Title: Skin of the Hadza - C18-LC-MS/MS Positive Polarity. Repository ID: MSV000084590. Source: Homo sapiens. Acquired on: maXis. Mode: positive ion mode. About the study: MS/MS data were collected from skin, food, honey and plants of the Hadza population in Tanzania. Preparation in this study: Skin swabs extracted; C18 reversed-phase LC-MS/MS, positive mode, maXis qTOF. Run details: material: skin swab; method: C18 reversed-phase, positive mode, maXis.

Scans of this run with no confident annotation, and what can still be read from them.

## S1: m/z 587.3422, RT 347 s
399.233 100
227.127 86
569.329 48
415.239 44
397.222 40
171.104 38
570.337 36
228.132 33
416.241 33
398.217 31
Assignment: Precursor loses H2O to 569.329. No formula scored well. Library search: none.

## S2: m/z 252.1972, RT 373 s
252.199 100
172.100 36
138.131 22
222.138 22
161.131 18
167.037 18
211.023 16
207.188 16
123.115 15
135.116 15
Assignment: Ion formula probably C15H26NO2+. Much of the strong signal is not assigned to this ion.

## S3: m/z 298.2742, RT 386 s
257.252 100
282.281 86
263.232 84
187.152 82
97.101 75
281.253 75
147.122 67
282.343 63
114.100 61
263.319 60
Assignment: Ion formula probably C18H36NO2+. Much of the strong signal is not assigned to this ion.
